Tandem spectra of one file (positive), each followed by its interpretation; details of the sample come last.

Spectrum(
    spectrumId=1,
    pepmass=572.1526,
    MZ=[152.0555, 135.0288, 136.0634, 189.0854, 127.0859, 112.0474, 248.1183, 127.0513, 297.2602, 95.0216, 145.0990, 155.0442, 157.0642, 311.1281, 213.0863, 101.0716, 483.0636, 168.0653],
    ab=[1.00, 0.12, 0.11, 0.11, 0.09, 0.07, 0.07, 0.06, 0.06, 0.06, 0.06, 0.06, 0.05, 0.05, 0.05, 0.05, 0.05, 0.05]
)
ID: Low-mass fragments fit 155.0442 C6H7N2O3+, 101.0716 C4H9N2O+. No formula scored well. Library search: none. Eluted at 160 s.

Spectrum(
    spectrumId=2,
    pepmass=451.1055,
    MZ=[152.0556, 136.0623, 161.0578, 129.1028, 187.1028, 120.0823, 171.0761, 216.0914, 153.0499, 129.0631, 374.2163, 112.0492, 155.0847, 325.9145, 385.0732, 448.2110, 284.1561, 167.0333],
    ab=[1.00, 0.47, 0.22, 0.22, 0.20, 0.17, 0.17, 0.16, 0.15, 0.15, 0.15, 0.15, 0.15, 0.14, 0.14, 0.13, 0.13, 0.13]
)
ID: Low-mass fragments fit 155.0847 C12H11+, 129.1028 C6H13N2O+, 112.0492 C4H6N3O+. No formula scored well. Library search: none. Eluted at 164 s.

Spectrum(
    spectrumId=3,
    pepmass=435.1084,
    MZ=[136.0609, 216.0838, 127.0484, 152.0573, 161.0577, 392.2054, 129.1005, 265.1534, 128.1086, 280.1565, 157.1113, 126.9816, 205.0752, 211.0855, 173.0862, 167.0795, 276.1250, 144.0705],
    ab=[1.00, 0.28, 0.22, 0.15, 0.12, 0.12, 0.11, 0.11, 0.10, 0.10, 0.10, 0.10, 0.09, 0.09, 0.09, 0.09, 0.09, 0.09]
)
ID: No formula scored well. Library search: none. Eluted at 164 s.

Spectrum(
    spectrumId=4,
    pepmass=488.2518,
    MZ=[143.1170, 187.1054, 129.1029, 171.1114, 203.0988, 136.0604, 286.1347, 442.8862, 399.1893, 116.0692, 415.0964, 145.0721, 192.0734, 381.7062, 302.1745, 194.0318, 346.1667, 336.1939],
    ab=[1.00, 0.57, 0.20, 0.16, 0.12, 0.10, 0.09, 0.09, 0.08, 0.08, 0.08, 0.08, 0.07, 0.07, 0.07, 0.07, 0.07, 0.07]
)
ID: Low-mass fragments fit 129.1029 C6H13N2O+, 116.0692 C5H10NO2+. No formula scored well. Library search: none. Eluted at 171 s.

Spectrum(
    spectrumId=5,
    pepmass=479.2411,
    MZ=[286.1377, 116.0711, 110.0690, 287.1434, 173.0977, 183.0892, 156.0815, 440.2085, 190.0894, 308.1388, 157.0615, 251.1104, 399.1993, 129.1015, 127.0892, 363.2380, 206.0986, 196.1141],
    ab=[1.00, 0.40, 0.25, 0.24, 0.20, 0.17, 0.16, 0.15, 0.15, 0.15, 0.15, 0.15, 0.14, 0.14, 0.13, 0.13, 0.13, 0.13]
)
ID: Low-mass fragments fit 116.0711 C5H10NO2+. No formula scored well. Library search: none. Eluted at 180 s.

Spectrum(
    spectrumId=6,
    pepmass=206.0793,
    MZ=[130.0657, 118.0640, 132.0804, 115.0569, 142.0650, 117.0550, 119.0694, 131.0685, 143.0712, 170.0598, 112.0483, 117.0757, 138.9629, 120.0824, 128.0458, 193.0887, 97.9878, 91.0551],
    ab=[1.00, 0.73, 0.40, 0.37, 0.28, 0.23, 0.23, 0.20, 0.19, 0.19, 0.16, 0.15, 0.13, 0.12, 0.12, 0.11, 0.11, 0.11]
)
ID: Likely Indolelactic acid, O=C(O)C(O)Cc1c[nH]c2ccccc12 (C11H11NO3, [M+H]+). Likely class: Indoles and derivatives. (p = 0.85). Eluted at 225 s.
Annotated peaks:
170.0598 C11H8NO+
143.0712 C10H9N+•
142.0650 C10H8N+
132.0804 C9H10N+ (*Cc1c[nH]c2ccccc12)
130.0657 C9H8N+ indolylmethyl (quinolinium)
118.0640 C8H8N+ (*c1c[nH]c2ccccc12)
117.0550 C5H9O3+
97.9878 C3NO3+
Structure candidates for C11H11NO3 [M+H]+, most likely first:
Indolelactic acid, O=C(O)C(O)Cc1c[nH]c2ccccc12 0.85
not listed 0.15

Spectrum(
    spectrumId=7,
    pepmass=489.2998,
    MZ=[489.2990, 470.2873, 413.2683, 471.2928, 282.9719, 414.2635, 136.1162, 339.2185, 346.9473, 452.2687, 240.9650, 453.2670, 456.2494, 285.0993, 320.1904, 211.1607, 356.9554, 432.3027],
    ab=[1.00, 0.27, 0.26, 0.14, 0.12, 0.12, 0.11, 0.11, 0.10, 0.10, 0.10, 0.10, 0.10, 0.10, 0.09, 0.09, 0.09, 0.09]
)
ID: Precursor loses H2O to 471.2928. No formula scored well. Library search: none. Eluted at 318 s.

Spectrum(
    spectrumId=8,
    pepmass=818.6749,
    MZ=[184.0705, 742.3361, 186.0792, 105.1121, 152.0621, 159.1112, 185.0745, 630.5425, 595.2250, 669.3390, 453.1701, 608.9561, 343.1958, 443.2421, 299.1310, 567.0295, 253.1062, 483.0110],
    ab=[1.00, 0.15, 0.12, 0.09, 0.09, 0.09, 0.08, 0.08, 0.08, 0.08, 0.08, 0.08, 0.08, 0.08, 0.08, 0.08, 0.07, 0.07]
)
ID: Ion formula probably C46H94N2O7P+. What was isolated is the M+1 isotope of that ion. Eluted at 328 s.

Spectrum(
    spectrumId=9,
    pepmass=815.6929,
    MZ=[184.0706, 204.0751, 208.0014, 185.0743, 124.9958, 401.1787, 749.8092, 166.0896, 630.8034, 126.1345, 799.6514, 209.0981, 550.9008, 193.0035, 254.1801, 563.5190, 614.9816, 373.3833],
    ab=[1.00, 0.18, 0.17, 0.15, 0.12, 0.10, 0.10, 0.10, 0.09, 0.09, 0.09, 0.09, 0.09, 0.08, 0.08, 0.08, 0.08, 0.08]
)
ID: Ion formula probably C47H96N2O6P+. A better scan would help confirm this. Eluted at 332 s.

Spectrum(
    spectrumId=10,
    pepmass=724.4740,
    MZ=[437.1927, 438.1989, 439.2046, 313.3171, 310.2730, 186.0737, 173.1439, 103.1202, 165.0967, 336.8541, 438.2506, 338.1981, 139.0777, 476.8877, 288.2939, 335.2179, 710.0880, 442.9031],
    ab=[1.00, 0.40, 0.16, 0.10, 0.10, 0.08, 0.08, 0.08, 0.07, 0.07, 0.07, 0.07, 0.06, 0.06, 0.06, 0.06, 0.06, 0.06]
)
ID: Ion formula probably C41H67NNaO8+. This ion alone may not settle the call. (p = 0.64). Eluted at 358 s.
Annotated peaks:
437.1927 C24H30NaO6+
335.2179 C18H32NaO4+
310.2730 C19H36NO2+
186.0737 C6H13NNaO4+

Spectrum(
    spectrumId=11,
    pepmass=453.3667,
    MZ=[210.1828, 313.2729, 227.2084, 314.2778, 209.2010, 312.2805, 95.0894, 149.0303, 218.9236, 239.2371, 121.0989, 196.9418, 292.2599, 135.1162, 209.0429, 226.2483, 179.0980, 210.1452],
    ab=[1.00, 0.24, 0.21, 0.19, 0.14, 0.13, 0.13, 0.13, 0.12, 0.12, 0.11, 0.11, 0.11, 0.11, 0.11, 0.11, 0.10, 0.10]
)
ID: Ion formula probably C26H49N2O4+. Some main peaks are unassigned, so the spectrum may be mixed. Eluted at 364 s.

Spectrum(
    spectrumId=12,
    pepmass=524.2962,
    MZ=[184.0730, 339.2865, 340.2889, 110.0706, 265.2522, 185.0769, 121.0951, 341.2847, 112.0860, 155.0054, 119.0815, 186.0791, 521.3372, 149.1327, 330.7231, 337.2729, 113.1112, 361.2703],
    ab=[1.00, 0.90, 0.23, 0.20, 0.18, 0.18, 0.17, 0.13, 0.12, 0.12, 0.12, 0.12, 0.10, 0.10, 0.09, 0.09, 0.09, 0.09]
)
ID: Probably LPS 18:1, C24H46NO9P, as [M+H]+. (p = 0.75). Eluted at 365 s.
Annotated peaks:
361.2703 C23H37O3+
339.2865 C21H39O3+
337.2729 C21H37O3+
265.2522 C18H33O+
149.1327 C11H17+

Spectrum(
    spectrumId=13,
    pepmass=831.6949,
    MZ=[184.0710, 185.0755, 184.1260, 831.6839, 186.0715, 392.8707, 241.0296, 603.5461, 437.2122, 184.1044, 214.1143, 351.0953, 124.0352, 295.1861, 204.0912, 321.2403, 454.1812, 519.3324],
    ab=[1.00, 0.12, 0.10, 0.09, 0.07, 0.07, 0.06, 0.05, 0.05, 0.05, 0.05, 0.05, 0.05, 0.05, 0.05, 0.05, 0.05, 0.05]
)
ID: Tentatively the lipid SM 42:1;O3 (C47H95N2O7P, [M+H]+). A better scan would help confirm this. (p = 0.69). Eluted at 374 s.
Annotated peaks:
831.6839 C47H96N2O7P+ precursor
603.5461 C36H76O4P+
321.2403 C20H33O3+

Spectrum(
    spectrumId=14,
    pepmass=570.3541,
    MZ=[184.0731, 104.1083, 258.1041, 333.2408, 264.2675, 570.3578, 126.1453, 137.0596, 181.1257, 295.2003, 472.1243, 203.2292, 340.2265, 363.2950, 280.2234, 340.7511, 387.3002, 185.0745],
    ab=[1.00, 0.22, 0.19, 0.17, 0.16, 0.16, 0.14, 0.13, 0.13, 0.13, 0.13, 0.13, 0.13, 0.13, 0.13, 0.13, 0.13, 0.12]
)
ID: Tentatively the lipid LPC 22:5 (C30H52NO7P, [M+H]+). Eluted at 408 s.

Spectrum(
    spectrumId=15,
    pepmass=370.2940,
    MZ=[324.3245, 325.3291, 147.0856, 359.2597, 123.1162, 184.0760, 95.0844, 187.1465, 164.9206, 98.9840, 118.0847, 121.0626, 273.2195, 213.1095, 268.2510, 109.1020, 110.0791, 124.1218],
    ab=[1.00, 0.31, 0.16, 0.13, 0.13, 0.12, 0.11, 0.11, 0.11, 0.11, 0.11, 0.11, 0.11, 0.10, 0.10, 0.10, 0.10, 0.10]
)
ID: Ion formula probably C21H40NO4+. This spectrum alone may not be enough to confirm it. Some main peaks are unassigned, so the spectrum may be mixed. Eluted at 436 s.

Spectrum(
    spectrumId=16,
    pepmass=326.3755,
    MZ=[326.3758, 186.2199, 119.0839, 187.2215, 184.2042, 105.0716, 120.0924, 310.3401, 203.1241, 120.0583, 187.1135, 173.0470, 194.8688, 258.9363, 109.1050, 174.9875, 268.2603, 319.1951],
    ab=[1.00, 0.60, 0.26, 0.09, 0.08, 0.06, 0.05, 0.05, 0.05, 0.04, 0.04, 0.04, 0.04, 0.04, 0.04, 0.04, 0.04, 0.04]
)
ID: [M]+ of C22H48N; a weak lead is Didecyl-dimethylammonium, CCCCCCCCCC[N+](C)(C)CCCCCCCCCC or something close to it. Likely class: Organonitrogen compounds. (p = 0.57). Eluted at 448 s.
Annotated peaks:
326.3758 C22H48N+ precursor
186.2199 C12H28N+
184.2042 C12H26N+
Structure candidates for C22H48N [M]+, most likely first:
Didecyl-dimethylammonium, CCCCCCCCCC[N+](C)(C)CCCCCCCCCC 0.57
not listed 0.43

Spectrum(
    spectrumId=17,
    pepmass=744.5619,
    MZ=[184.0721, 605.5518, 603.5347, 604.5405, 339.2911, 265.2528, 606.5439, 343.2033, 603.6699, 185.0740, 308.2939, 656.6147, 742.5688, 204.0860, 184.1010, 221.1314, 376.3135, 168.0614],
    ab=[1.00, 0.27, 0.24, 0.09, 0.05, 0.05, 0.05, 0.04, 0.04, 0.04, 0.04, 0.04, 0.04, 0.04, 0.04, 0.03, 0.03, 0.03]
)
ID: Tentatively the lipid SM 35:4;O3 (C40H75N2O7P, [M+NH4]+). A better scan would help confirm this. (p = 0.59). Eluted at 452 s.
Annotated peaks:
265.2528 C18H33O+

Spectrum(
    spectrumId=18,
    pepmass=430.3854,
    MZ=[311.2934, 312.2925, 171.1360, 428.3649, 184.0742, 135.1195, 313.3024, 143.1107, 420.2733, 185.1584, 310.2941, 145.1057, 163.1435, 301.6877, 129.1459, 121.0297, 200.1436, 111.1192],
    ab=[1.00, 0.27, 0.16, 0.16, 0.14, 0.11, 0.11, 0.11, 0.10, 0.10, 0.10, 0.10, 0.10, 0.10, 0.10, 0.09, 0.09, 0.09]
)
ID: Ion formula probably C25H52NO4+. Eluted at 457 s.

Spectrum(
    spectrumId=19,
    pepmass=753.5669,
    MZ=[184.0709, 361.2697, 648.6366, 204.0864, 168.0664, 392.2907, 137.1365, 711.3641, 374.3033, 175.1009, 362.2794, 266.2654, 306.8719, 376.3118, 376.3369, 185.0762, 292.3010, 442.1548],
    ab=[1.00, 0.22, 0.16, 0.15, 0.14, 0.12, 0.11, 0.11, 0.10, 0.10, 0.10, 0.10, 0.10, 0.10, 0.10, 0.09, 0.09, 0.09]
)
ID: No formula scored well. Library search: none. Eluted at 461 s.

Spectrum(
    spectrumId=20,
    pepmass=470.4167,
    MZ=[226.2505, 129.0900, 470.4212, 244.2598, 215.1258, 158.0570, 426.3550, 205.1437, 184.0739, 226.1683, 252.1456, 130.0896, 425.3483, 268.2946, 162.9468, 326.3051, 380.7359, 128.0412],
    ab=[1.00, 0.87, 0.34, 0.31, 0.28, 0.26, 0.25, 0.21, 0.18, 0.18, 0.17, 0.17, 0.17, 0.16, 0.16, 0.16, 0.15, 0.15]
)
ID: Ion formula probably C28H56NO4+. Eluted at 466 s.

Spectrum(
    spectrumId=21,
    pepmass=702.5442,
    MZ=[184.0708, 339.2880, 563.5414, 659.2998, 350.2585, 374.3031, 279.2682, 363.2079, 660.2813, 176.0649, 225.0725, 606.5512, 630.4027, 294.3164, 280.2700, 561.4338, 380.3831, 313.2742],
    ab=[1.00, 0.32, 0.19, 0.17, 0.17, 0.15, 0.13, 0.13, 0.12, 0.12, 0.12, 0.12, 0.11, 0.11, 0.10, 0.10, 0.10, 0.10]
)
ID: Ion formula probably C39H77NO7P+. A better scan would help confirm this. Eluted at 471 s.

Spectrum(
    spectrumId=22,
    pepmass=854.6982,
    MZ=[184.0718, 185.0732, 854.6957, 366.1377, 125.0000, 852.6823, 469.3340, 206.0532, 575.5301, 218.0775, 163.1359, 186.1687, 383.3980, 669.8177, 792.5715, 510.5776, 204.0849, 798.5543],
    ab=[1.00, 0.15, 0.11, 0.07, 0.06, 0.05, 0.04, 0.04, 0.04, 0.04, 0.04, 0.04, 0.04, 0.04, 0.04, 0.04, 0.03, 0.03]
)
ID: Ion formula probably C50H97NO7P+. A better scan would help confirm this. (p = 0.65). Eluted at 476 s.
Annotated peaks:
854.6957 C50H97NO7P+ precursor
125.0000 C2H6O4P+

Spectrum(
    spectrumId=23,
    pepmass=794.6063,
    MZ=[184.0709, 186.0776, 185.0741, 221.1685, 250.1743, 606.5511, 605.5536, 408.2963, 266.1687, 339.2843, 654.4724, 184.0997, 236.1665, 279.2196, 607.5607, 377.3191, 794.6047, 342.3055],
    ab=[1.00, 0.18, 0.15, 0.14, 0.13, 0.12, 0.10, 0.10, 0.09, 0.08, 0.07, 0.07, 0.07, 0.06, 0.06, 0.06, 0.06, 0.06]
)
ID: Ion formula probably C46H85NO7P+. A better scan would help confirm this. Eluted at 479 s.

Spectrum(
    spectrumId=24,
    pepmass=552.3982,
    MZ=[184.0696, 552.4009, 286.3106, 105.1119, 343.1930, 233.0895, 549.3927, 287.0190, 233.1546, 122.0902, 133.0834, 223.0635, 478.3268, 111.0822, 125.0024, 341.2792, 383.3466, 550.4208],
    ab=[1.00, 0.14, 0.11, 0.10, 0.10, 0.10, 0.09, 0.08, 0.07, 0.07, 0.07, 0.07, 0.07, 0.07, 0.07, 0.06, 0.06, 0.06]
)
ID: Likely formula C28H58NO7P ([M+H]+, ion C28H59NO7P+). Eluted at 482 s.

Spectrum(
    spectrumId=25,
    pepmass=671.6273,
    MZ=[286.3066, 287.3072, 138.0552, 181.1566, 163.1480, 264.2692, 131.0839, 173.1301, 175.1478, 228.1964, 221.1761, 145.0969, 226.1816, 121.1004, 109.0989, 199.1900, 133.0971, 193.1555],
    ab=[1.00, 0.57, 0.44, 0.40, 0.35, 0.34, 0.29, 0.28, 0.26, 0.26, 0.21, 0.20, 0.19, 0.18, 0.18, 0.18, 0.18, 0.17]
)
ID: Low-mass fragments fit 163.1480 C12H19+, 138.0552 C7H8NO2+, 121.1004 C9H13+. No formula scored well. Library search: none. Eluted at 497 s.

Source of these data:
Organism or sample type: Homo sapiens
Mass spectrometer: maXis
Run details: treatment: culture in medium at set pH; dose: pH 5.5; material: cystic fibrosis sputum; clinical group: cystic fibrosis
Project: WinCF pH Experiment Dec 2015
Repository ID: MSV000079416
